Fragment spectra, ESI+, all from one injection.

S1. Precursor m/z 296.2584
79.0547:1[C6H7+] 81.0700:4[C6H9+] 83.0856:11[C6H11+] 84.0445:2[C4H6NO+] 88.0394:1[C3H6NO2+] 90.0550:2[C3H8NO2+] 95.0855:6[C7H11+] 97.1011:2[C7H13+] 98.0966:3[C6H12N+] 102.0549:2[C4H8NO2+] 107.0854:1[C8H11+] 109.1012:10[C8H13+] 111.1170:2[C8H15+] 112.1123:1[C7H14N+] 123.1168:4[C9H15+] 125.1329:1[C9H17+] 126.1282:1[C8H16N+] 128.0704:1[C6H10NO2+] 135.1171:1[C10H15+] 137.1325:2[C10H17+] 151.1480:1[C11H19+] 154.1591:1[C10H20N+] 207.2008:1 214.1806:2[C12H24NO2+ (C6H10 lost)] 236.2373:7[C16H30N+ (C2H4O2 lost)] 240.1953:1[C14H26NO2+ (C4H8 lost)] 279.1583:1 296.2585:100[C18H34NO2+ precursor]
C18H34NO2+; most likely C18H33NO2 as [M+H]+. No structure assigned. Confidence 0.82. Eluted at 466 s.

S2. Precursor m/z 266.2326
91.0543:4 97.1015:8[C7H13+] 101.0956:4 115.1118:100[C7H15O+ (piece *C(C)COCCCC)] 117.0910:36[C6H13O2+ (piece *CC(C)OCC(C)O)] 173.1538:90[C10H21O2+ (piece *C(C)COC(C)COCCCC)] 219.9857:4 249.2057:55[C13H29O4+ (NH3 lost)]
[M+NH4]+ of C13H28O4, probably Tri(propylene glycol) butyl ether, CCCCOCC(C)OCC(C)OCC(C)O. Likely class: Organooxygen compounds. Confidence 0.71. Eluted at 484 s.
Possible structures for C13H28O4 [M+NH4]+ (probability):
- 0.71 Tri(propylene glycol) butyl ether, CCCCOCC(C)OCC(C)OCC(C)O
- 0.08 3-[3-(3-butoxypropoxy)propoxy]propan-1-ol, CCCCOCCCOCCCOCCCO
- 0.21 something else

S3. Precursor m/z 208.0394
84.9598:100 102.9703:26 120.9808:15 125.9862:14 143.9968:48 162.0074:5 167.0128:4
Reads as calcium adduct ion (CaC7H10N3O2+). Confidence 0.80. Eluted at 487 s.

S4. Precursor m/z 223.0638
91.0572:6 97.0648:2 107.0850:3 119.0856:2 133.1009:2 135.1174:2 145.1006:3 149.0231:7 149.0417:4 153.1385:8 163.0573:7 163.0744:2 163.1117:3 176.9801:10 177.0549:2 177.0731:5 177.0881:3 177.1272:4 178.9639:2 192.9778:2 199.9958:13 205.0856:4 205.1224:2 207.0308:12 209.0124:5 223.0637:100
Ion formula probably C9H19S3+. This scan alone may not settle the call. Eluted at 488 s.

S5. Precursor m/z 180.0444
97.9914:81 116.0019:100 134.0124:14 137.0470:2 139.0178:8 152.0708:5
Reads as calcium adduct ion (CaC6H10N3O+). Confidence 0.90. Eluted at 490 s.

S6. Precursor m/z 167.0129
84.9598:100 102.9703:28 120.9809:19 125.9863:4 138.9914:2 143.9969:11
Reads as inorganic or metal-containing ion. Confidence 0.80. Eluted at 504 s.

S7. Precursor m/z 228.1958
79.0544:6[C6H7+] 81.0700:24[C6H9+] 83.0855:8[C6H11+] 91.0542:5[C7H7+] 93.0698:7[C7H9+] 95.0855:37[C7H11+] 97.0648:5[C6H9O+] 105.0699:9[C8H9+] 107.0854:4[C8H11+] 109.1014:9[C8H13+] 116.1435:7[C7H18N+] 119.0855:13[C9H11+] 119.9751:4 128.9509:5 133.1011:11[C10H13+ (C3H13NO2 lost)] 135.1168:7[C10H15+ (C3H11NO2 lost)] 137.1322:4[C10H17+ (C3H9NO2 lost)] 146.9613:4 161.1325:19[C12H17+ (CH9NO2 lost)] 163.9405:13 177.0181:5 178.1592:4[C12H20N+ (CH6O2 lost)] 179.1431:7[C12H19O+ (CH7NO lost)] 181.9510:10 186.9564:6 196.1696:26[C12H22NO+ (CH4O lost)] 211.1693:12[C13H23O2+ (NH3 lost)] 228.1960:100[C13H26NO2+ precursor]
C13H26NO2+; most likely C13H25NO2 as [M+H]+. No structure assigned. Confidence 0.85. Eluted at 515 s.

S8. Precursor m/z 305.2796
81.0699:2 95.0856:4 113.0597:64[C6H9O2+] 114.0630:42 119.0854:2 133.1013:3 161.1323:5[C12H17+] 179.1429:3 196.1696:15 211.1697:4 214.1802:4 224.2023:2 228.1958:100[C13H26NO2+ (C3H11NO lost)] 241.2276:10[C14H29N2O+ (C2H8O2 lost)] 287.1621:2
Ion formula probably C16H37N2O3+. This ion alone may not settle the call. Confidence 0.60. Eluted at 517 s.

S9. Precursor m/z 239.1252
81.0605:3 89.0597:8[C4H9O2+] 95.0853:4[C7H11+] 105.0338:7[C7H5O+] 119.0856:4[C9H11+] 121.1009:4[C9H13+] 123.0800:11[C8H11O+] 133.0857:4[C6H13O3+] 133.1006:5[C10H13+] 163.0751:8 193.1221:6 221.1169:5 239.1251:100[C11H20NaO4+ precursor]
[M+Na]+ of C11H20O4; best candidate, uncertain: 10-Methoxy-10-oxodecanoic acid, COC(=O)CCCCCCCCC(=O)O. This ion alone may not settle the call. Confidence 0.56. Eluted at 520 s.

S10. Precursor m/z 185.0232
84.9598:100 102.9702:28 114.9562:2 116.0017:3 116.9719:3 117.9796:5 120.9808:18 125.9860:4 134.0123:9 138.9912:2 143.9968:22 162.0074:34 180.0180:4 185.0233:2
Reads as calcium adduct ion (CaC5H9N2O3+). Confidence 0.93. Eluted at 525 s.

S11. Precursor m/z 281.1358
82.9451:9 84.9599:2 124.8825:1 125.9595:1 161.8860:1 179.1210:1 189.1268:2[C13H17O+ (H5NaO4 lost)] 197.0415:4[C7H10NaO5+ (C6H12 lost)] 216.9503:3 234.9615:6 239.0889:37[C10H16NaO5+ (C3H6 lost)] 240.1210:17 271.0244:1 277.1735:1 281.1357:100[C13H22NaO5+ precursor]
Ion formula probably C13H22NaO5+. This scan alone may not settle the call. Confidence 0.80. Eluted at 526 s.

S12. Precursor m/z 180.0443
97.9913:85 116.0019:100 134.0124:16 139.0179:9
Reads as calcium adduct ion (CaC6H10N3O+). Confidence 0.90. Eluted at 528 s.

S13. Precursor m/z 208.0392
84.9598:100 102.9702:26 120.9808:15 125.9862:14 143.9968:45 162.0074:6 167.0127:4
Reads as calcium adduct ion (CaC7H10N3O2+). Confidence 0.80. Eluted at 536 s.

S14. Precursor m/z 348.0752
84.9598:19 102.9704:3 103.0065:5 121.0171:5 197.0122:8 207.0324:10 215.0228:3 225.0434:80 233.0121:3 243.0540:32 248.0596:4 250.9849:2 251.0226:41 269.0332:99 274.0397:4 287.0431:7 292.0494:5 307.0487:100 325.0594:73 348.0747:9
Reads as metal adduct ion. Confidence 0.64. Eluted at 537 s.

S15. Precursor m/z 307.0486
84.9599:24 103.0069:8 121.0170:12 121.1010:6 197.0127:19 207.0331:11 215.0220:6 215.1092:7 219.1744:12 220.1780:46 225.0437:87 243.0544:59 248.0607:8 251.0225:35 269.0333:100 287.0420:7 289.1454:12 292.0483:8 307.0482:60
Reads as metal adduct ion. This scan alone may not settle the call. Confidence 0.86. Eluted at 539 s.

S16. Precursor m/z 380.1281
107.0491:34[C7H7O+] 258.0910:3 274.0854:4 286.0863:100[C19H12NO2+ (C6H6O lost)] 334.1211:2 362.1182:10[C25H16NO2+ (H2O lost)] 380.1277:23[C25H18NO3+ precursor]
C25H18NO3+; most likely C25H17NO3 as [M+H]+. No structure assigned. Confidence 0.88. Eluted at 543 s.

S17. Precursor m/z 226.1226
84.9597:13 91.0542:100[C7H7+] 102.9702:3 143.9966:6 148.0756:9[C9H10NO+ (C6H6 lost)] 161.9698:5 162.0073:21 180.0179:3 181.1010:11[C14H13+ (CH3NO lost)] 226.1228:16[C15H16NO+ precursor]
Ion formula probably C15H16NO+. Confidence 0.82. Eluted at 544 s.

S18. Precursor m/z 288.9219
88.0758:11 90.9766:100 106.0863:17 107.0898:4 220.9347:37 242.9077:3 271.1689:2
Reads as inorganic or metal-containing ion. This scan alone may not settle the call. Confidence 0.78. Eluted at 550 s.

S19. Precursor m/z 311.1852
111.0439:4 153.0548:10[C8H9O3+] 163.1112:3 181.0491:4 181.1226:4[C11H17O2+] 191.1065:6[C12H15O2+] 209.1172:100[C12H17O3+] 219.1026:2 237.1121:83[C13H17O4+ (C4H10O lost)] 255.1227:14[C13H19O5+ (C4H8 lost)] 293.1766:7 311.1844:12[C17H27O5+ precursor]
C17H27O5+; most likely C17H26O5 as [M+H]+. No structure assigned. Confidence 0.83. Eluted at 557 s.

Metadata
Source given for the study: environmental samples
Mass spectrometer: Q Exactive
Method: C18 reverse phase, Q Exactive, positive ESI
Extract: solid phase extraction (PPL), methanol
Material: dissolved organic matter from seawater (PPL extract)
Dataset: Lab ETNP 2017 and 2018
Repository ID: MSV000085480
